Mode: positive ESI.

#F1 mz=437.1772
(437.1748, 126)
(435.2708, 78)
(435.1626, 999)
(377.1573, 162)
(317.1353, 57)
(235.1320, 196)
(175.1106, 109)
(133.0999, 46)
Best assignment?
Precursor loses C2H4O2 to 377.1573. C20H30NaO9+; most likely C20H30O9 as [M+Na]+. No structure assigned. RT 4.8 min.

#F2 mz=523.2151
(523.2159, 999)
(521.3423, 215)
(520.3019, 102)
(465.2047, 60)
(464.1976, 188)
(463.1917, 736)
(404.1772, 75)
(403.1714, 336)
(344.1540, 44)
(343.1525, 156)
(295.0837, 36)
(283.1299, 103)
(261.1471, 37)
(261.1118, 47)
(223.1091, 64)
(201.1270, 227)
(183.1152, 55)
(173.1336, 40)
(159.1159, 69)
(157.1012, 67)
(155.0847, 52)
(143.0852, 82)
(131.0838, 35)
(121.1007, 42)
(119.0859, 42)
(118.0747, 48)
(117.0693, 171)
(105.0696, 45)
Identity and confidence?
Precursor loses C6H12O6 to 343.1525. C24H36NaO11+; most likely C24H36O11 as [M+Na]+. No structure assigned. RT 5.0 min.

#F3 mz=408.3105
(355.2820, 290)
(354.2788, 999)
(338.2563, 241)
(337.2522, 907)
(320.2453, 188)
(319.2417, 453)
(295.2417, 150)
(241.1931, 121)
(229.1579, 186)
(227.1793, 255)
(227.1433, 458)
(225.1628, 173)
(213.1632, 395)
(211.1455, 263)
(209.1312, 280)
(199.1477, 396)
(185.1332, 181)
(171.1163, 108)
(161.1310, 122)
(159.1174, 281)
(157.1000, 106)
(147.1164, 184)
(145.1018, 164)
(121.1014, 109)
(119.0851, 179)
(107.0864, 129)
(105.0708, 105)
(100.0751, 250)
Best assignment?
Precursor loses 3 H2O to 354.2788. C24H42NO4+; most likely C24H41NO4 as [M+H]+. No structure assigned. Likely class: Steroids and steroid derivatives. Estimated probability 0.90. RT 4.8 min.
Ranked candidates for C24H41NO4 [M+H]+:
CC(CCC(N)=O)C1CCC2C3C(O)CC4CC(O)CCC4(C)C3CC(O)C12C (0.45)
CC(CCC(=O)O)C1CCC2C3C(O)CC4CC(N)CCC4(C)C3CC(O)C12C (0.05)
none of these (0.50)

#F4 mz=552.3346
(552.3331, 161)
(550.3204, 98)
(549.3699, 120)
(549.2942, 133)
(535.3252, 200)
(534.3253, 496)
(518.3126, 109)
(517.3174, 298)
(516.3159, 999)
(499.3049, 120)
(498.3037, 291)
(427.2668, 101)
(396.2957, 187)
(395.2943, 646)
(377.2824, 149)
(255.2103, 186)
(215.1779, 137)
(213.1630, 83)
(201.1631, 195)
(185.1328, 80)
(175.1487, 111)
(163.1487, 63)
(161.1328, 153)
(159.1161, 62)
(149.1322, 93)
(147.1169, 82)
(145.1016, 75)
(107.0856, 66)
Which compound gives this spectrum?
Precursor loses H2O to 534.3253, 3 H2O to 498.3037. Tentative composition C30H50NO6S+. A better scan would help confirm this. Estimated probability 0.88. RT 5.2 min.

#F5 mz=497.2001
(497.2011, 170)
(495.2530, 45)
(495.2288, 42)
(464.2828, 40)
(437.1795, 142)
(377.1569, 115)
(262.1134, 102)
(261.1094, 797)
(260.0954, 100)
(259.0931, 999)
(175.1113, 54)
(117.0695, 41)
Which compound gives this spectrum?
Precursor loses C2H4O2 to 437.1795. Tentative composition C22H34NaO11+. A better scan would help confirm this. Estimated probability 0.73. RT 4.8 min.

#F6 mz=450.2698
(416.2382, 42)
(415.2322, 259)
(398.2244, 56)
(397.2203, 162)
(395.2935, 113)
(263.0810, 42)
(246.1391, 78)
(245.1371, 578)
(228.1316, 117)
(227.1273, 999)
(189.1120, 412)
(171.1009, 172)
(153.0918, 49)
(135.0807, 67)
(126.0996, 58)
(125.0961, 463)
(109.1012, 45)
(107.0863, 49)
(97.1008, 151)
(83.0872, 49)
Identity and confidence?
Precursor loses H2O + NH3 to 415.2322. Tentative composition C21H40NO9+. RT 4.9 min.

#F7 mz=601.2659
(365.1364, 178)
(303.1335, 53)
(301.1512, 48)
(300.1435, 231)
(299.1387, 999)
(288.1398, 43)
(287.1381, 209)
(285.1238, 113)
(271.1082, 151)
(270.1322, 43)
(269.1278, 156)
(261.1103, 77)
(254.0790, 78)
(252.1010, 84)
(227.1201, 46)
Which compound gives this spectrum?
C33H37N4O7+; most likely C33H36N4O7 as [M+H]+. No structure assigned. Likely class: Tetrapyrroles and derivatives. Estimated probability 0.83. RT 5.1 min.

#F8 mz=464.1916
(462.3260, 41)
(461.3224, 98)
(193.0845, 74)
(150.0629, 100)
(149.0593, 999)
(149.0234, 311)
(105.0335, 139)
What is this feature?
C23H30NO9+; most likely C23H26O9 as [M+NH4]+. No structure assigned. Likely class: Benzene and substituted derivatives. A better scan would help confirm this. Estimated probability 0.90. RT 5.1 min.
Ranked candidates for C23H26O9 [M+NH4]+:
O=C(OCCOCCOC(=O)c1ccccc1C(=O)OCCOCCO)c1ccccc1 (in silico) (0.07)
O=C(OCCOCCOCCOCCOC(=O)c1ccccc1C(=O)O)c1ccccc1 (in silico) (0.07)
none of these (0.86)

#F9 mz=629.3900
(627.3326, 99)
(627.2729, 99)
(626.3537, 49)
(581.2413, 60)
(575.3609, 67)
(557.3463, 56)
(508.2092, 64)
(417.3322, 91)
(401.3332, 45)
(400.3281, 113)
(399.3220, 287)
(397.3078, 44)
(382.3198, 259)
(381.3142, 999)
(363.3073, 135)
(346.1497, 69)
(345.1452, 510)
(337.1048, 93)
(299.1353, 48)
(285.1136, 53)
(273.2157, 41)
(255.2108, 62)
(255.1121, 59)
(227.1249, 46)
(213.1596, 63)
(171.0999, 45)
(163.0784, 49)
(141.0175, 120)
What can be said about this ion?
Composition C33H57O11+; not identified further. A better scan would help confirm this. RT 5.0 min.

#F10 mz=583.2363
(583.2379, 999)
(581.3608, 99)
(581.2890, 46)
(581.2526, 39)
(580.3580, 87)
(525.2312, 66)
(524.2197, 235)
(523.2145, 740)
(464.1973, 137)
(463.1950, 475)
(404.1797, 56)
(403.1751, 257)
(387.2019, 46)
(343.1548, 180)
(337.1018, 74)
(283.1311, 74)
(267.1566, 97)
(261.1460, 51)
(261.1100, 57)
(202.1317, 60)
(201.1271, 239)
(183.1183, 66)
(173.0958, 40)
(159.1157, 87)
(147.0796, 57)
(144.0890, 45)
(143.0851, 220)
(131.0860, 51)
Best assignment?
Precursor loses C2H4O2 to 523.2145. Tentative composition C26H40NaO13+. Estimated probability 0.58. RT 5.1 min.

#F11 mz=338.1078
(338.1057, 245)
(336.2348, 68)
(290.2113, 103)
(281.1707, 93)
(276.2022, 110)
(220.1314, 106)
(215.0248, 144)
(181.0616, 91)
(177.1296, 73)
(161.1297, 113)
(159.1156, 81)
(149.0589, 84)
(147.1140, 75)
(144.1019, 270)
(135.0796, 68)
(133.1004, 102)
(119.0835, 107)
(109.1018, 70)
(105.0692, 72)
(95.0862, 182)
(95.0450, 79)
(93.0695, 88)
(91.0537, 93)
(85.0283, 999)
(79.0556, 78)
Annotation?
[M+Na]+ of C18H18O5; best candidate, uncertain: Diethylene glycol dibenzoate, O=C(OCCOCCOC(=O)c1ccccc1)c1ccccc1. The selected precursor is its M+1 isotope peak. Estimated probability 0.69. RT 5.1 min.

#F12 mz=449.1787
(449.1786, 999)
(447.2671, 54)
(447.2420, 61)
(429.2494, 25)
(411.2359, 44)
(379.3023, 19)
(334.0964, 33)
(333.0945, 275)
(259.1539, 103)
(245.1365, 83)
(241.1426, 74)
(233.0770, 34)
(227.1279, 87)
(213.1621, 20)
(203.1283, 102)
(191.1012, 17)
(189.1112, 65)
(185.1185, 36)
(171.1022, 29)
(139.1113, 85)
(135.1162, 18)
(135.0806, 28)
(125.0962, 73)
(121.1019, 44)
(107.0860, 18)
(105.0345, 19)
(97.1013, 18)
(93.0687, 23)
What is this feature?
Tentative composition C21H30NaO9+. A better scan would help confirm this. Estimated probability 0.86. RT 5.1 min.

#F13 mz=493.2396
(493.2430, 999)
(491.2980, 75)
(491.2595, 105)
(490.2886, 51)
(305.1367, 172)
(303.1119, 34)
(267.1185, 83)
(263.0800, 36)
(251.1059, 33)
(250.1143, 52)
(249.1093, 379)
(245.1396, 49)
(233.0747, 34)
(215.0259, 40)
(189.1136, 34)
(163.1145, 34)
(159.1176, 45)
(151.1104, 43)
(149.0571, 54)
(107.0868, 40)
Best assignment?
Tentative composition C24H38NaO9+. A better scan would help confirm this. Estimated probability 0.70. RT 5.3 min.

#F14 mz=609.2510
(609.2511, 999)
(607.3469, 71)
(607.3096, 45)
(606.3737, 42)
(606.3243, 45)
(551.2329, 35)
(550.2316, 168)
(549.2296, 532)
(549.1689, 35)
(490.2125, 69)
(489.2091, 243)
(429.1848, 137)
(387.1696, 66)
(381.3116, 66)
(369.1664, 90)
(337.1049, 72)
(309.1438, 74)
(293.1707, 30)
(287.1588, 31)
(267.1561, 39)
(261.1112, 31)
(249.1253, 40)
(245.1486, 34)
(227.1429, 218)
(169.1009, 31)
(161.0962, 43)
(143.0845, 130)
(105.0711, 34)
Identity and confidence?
Precursor loses C2H4O2 to 549.2296. C28H42NaO13+; most likely C28H42O13 as [M+Na]+. No structure assigned. A better scan would help confirm this. Estimated probability 0.89. RT 5.3 min.

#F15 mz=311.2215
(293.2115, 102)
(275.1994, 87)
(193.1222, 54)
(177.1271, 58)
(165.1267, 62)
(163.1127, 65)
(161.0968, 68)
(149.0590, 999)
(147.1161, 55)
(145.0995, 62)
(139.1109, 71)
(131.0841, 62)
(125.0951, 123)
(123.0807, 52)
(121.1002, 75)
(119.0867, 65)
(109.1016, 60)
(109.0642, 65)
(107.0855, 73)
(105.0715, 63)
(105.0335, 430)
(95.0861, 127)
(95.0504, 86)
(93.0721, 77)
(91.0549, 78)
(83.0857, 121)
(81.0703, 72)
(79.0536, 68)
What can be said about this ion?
Precursor loses H2O to 293.2115. C18H31O4+; most likely C18H30O4 as [M+H]+. No structure assigned. Estimated probability 0.75. RT 4.9 min.
Ranked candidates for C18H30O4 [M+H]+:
Sterebin A, CC(=O)C=CC1C(C)(O)C(O)C(O)C2C(C)(C)CCCC21C (0.26)
none of these (0.74)

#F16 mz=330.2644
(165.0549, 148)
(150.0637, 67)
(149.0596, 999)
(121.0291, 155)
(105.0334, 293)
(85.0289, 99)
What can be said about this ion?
Composition C18H36NO4+; not identified further. Likely class: Fatty Acyls. A better scan would help confirm this. Estimated probability 0.95. RT 5.2 min.

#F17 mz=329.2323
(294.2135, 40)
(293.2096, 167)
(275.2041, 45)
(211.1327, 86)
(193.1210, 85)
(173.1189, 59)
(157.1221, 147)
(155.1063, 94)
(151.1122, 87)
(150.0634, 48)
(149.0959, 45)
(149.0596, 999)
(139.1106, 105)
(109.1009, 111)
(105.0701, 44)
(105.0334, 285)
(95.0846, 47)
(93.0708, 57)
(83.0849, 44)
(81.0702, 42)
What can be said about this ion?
A weak lead: FA 18:2;O3, C18H32O5, [M+H]+. Estimated probability 0.58. RT 5.0 min.

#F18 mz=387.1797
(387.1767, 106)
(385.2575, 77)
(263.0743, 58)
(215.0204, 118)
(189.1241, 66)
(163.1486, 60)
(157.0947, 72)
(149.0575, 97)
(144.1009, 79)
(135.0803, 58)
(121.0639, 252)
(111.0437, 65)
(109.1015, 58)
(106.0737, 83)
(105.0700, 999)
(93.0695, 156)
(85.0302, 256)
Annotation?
Tentative composition C22H27O6+. A better scan would help confirm this. Estimated probability 0.71. RT 5.3 min.
Ranked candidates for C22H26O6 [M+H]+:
Cc1ccc(C2OC3COC(c4ccc(C)cc4)OC3C(C(O)CO)O2)cc1 (0.27)
Cc1cccc(C2OC3COC(c4cccc(C)c4)OC3C(C(O)CO)O2)c1 (0.05)
Cc1ccc(C2OC3COC(c4ccccc4C)OC3C(C(O)CO)O2)cc1 (0.04)
none of these (0.64)

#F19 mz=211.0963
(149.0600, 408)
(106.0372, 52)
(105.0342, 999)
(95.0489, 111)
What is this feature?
Likely 2-(2-Hydroxyethoxy)ethyl benzoate, O=C(OCCOCCO)c1ccccc1 (C11H14O4, [M+H]+). Likely class: Benzene and substituted derivatives. Estimated probability 0.75. RT 4.9 min.
Ranked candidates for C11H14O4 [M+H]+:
2-(2-Hydroxyethoxy)ethyl benzoate, O=C(OCCOCCO)c1ccccc1 (0.75)
none of these (0.25)

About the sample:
Species: Homo sapiens
MS platform: maXis
Preparation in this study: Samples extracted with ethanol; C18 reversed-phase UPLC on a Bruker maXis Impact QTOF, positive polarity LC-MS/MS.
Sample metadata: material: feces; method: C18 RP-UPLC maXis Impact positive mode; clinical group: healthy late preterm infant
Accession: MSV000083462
